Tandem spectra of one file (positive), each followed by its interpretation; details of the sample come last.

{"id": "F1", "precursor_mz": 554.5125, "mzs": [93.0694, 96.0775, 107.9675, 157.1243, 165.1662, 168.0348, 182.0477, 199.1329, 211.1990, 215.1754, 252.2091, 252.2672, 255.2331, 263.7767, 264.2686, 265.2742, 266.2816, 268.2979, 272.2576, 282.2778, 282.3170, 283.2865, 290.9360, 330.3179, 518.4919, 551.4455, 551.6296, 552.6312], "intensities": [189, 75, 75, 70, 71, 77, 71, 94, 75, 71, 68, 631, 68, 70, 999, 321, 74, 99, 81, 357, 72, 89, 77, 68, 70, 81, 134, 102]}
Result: C34H68NO4+; most likely C34H67NO4 as [M+H]+. No structure assigned. Eluted at 11.8 min.
Assigned peaks: 518.4919: C34H64NO2+ loss of 2 H2O; 282.3170: C19H40N+; 282.2778: C18H36NO+; 272.2576: C16H34NO2+; 268.2979: C18H38N+; 266.2816: C18H36N+; 264.2686: C18H34N+; 255.2331: C16H31O2+; 252.2672: C17H34N+; 199.1329: C11H19O3+; 93.0694: C7H9+

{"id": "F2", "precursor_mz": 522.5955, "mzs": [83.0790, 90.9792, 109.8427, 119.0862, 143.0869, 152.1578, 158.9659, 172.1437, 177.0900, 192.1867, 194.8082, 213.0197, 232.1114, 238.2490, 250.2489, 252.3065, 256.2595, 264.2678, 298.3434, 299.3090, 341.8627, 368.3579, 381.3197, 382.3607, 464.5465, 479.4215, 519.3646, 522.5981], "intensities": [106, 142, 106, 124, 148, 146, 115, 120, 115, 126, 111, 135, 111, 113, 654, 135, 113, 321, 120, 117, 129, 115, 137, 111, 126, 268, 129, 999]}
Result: Ion formula probably C36H76N+. This scan alone may not settle the call. Some main peaks are unassigned, so the spectrum may be mixed. Eluted at 11.9 min.

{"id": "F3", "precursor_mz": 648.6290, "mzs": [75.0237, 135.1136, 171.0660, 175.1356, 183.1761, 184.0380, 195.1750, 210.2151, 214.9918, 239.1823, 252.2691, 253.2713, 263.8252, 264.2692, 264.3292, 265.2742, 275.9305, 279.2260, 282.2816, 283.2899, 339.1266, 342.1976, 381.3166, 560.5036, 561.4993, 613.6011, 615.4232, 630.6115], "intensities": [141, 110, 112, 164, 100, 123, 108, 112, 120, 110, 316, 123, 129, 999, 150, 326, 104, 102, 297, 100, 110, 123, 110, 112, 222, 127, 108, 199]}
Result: Probably Cer 42:2;O2, C42H81NO3, as [M+H]+. Eluted at 12.8 min.

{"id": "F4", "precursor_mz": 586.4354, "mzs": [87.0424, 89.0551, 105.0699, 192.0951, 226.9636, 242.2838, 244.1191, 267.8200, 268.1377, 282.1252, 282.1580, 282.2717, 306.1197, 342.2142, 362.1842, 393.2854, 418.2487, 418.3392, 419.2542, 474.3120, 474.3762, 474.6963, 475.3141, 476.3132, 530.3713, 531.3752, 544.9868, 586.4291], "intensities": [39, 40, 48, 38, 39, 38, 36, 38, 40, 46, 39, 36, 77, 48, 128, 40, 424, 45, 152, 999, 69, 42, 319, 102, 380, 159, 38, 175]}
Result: C36H61NO3P+; most likely C36H60NO3P as [M+H]+. No structure assigned. Eluted at 11.7 min.
Structure candidates for C36H60NO3P [M+H]+, most likely first: CCCCN(CCCC)P(=O)(Oc1ccc(C(C)(C)C)cc1C(C)(C)C)Oc1ccc(C(C)(C)C)cc1C(C)(C)C (in silico) (0.11); CC(C)(C)c1cc(C(C)(C)C)c(OP(N)(=O)Oc2c(C(C)(C)C)cc(C(C)(C)C)cc2C(C)(C)C)c(C(C)(C)C)c1 (in silico) (0.03); not listed (0.86)
Assigned peaks: 530.3713: C32H53NO3P+ loss of C4H8; 474.3120: C28H45NO3P+; 418.2487: C24H37NO3P+; 362.1842: C20H29NO3P+; 105.0699: C8H9+

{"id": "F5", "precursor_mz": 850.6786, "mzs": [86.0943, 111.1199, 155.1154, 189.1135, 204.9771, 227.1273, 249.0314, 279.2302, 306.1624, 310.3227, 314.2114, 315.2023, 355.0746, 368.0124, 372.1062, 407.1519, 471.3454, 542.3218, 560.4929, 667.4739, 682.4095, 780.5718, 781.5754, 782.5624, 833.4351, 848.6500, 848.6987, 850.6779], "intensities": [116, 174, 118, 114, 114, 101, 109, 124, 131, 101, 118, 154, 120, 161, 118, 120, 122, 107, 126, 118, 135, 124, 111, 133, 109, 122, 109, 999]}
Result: Ion formula probably C48H93NNaO9+. This ion alone may not settle the call. Eluted at 12.7 min.

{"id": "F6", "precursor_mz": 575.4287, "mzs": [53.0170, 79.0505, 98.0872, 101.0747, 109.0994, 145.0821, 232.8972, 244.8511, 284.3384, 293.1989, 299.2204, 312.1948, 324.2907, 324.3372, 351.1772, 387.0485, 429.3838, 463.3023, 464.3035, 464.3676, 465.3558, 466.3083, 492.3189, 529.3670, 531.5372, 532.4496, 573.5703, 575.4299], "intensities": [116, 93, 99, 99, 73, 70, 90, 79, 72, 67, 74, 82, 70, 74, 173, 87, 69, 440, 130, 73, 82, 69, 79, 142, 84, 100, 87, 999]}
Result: Ion formula probably C33H60NaO6+. This scan alone may not settle the call. Eluted at 11.7 min.

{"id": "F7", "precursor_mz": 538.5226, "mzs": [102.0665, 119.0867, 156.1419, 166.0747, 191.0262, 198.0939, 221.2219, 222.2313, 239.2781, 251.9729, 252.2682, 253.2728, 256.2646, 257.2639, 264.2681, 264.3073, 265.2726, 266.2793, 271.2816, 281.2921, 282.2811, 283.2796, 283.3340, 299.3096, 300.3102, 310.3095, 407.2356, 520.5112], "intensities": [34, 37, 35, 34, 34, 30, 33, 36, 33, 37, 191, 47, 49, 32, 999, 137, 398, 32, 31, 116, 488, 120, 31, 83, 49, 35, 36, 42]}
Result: Ion formula C34H68NO3+; adduct and structure open. This scan alone may not settle the call. Eluted at 12.5 min.

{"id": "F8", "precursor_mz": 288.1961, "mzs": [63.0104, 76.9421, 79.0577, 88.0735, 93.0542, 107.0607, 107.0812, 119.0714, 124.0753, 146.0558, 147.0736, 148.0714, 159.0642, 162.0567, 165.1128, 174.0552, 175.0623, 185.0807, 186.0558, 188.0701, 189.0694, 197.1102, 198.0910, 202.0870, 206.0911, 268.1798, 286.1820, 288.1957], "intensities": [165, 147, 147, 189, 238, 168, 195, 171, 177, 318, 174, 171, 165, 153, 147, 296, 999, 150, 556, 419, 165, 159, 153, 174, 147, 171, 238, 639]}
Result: Ion formula C18H26NO2+; adduct and structure open. Some main peaks are unassigned, so the spectrum may be mixed. Eluted at 12.8 min.

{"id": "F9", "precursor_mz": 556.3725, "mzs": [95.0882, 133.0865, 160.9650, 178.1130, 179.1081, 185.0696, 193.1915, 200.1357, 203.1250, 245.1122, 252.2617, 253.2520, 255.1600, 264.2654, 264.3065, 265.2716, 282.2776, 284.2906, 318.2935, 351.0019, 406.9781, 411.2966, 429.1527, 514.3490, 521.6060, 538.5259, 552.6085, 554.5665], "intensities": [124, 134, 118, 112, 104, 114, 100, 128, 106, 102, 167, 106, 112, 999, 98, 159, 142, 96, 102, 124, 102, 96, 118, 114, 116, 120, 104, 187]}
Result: A weak lead: CerP 28:1;O2, C28H56NO6P, [M+Na]+. Eluted at 12.0 min.

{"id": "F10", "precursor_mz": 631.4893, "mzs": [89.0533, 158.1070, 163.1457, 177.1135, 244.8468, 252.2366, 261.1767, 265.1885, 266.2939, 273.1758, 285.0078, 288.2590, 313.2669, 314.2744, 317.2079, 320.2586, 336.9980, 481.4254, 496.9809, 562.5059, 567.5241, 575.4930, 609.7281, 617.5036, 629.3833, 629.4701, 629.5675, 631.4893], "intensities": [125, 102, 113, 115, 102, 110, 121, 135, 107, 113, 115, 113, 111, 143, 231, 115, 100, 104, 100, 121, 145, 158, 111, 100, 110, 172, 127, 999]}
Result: Ion formula probably C39H67O6+. This scan alone may not settle the call. Some main peaks are unassigned, so the spectrum may be mixed. Eluted at 11.6 min.

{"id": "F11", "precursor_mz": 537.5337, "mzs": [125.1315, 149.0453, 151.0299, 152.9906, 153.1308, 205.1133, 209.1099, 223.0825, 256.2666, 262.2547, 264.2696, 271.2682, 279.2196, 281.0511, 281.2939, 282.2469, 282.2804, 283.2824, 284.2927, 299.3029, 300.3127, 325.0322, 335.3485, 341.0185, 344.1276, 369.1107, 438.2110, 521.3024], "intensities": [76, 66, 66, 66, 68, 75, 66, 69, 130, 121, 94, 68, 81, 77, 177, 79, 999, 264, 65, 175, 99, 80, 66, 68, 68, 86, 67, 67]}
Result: Ion formula probably C34H69N2O2+. This scan alone may not settle the call. Eluted at 11.6 min.
Structure candidates for C34H68N2O2 [M+H]+, most likely first: N-[2-(hexadecanoylamino)ethyl]hexadecanamide, CCCCCCCCCCCCCCCC(=O)NCCNC(=O)CCCCCCCCCCCCCCC (0.28); 2-hexyl-N-[2-(2-hexyldecanoylamino)ethyl]decanamide, CCCCCCCCC(CCCCCC)C(=O)NCCNC(=O)C(CCCCCC)CCCCCCCC (0.04); not listed (0.68)
Assigned peaks: 299.3029: C18H39N2O+; 284.2927: C18H38NO+; 282.2804: C18H36NO+; 281.2939: C18H37N2+; 264.2696: C18H34N+; 125.1315: C9H17+

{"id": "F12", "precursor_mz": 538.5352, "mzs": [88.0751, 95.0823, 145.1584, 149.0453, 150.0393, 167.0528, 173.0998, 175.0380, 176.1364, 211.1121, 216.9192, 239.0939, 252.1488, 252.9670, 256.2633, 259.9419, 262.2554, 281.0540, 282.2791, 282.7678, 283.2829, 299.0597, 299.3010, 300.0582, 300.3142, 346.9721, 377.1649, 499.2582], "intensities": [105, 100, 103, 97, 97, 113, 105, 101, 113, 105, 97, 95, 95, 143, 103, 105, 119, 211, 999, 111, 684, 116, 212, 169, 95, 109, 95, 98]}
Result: Low-mass fragments fit 145.1584 C9H21O+, 88.0751 C4H10NO+. Eluted at 11.5 min.

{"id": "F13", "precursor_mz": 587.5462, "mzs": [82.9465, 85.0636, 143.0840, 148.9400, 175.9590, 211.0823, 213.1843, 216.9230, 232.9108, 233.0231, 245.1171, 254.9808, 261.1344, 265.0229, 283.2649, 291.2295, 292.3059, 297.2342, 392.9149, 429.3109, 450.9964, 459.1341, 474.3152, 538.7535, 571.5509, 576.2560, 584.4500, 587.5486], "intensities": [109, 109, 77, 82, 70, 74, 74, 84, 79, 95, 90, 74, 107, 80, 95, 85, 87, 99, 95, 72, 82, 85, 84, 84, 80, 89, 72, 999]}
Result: Ion formula C36H72N2NaO2+; adduct and structure open. This ion alone may not settle the call. Eluted at 11.6 min.

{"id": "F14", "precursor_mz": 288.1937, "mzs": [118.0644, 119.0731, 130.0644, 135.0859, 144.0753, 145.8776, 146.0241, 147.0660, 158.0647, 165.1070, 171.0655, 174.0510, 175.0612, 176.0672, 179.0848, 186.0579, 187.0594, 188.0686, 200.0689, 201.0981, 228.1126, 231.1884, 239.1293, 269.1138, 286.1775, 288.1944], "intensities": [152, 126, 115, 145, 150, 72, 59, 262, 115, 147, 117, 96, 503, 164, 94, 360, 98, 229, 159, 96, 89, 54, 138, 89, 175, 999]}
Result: Ion formula probably C18H26NO2+. Eluted at 11.9 min.

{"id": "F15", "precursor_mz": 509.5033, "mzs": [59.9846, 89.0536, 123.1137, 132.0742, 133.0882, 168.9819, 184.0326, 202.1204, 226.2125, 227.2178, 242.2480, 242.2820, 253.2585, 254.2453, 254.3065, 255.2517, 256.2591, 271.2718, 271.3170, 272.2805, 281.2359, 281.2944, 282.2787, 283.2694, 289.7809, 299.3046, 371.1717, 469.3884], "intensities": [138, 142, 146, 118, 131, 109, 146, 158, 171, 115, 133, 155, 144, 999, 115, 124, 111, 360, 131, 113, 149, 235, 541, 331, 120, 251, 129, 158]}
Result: Ranked ion formulas (unconfirmed): C32H65N2O2+ (57% of fragment height). If right, neutral C32H64N2O2, [M+H]+. Under C32H65N2O2+: peaks explained: 299.3046 C18H39N2O+, 282.2787 C18H36NO+, 281.2944 C18H37N2+, 271.2718 C16H35N2O+, 254.2453 C16H32NO+, 242.2820 C16H36N+, 242.2480 C15H32NO+. Eluted at 12.3 min.

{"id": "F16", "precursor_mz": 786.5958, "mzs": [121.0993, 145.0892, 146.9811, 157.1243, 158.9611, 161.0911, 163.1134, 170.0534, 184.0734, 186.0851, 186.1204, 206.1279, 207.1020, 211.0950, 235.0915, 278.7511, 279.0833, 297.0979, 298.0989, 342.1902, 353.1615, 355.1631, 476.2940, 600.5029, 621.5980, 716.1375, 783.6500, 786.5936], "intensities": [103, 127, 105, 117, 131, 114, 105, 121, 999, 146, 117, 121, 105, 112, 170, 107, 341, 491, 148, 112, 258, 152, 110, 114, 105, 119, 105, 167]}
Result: Ion formula probably C44H85NO8P+. This scan alone may not settle the call. Eluted at 12.3 min.

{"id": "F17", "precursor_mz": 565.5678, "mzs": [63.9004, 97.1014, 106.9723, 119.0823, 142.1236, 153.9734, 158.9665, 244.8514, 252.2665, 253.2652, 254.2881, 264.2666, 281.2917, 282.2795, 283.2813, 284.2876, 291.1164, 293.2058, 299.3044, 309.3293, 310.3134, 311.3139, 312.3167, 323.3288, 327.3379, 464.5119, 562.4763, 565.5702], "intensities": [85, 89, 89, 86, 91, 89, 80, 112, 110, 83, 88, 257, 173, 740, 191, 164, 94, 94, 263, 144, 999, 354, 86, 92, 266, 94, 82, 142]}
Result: Ion formula C36H73N2O2+; adduct and structure open. This scan alone may not settle the call. Eluted at 11.5 min.

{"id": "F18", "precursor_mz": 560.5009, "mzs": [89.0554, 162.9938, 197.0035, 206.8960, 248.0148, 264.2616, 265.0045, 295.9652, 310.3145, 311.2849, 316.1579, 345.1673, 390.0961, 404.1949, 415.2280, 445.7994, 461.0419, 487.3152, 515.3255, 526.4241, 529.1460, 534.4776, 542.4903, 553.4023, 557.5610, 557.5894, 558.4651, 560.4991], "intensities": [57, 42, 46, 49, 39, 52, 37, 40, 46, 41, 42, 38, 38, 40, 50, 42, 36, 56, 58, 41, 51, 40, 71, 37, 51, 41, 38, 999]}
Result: Ion formula probably C34H67NNaO3+. This ion alone may not settle the call. Eluted at 12.5 min.

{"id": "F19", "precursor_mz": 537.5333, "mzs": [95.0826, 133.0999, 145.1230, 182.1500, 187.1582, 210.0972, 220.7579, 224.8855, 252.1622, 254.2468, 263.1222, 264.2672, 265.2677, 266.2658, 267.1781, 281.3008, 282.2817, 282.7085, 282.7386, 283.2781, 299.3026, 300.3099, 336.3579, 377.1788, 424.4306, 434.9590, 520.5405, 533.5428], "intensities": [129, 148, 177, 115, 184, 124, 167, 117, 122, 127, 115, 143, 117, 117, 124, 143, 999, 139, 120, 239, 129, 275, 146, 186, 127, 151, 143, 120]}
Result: Ion formula probably C34H69N2O2+. This scan alone may not settle the call. Eluted at 12.2 min.

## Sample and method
Organism listed for the study: Homo sapiens
Instrument: maXis
Preparation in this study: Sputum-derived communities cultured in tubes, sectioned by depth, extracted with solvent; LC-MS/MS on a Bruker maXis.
Sample metadata: material: sputum culture section
Dataset: 3D WinCF Tubes
Repository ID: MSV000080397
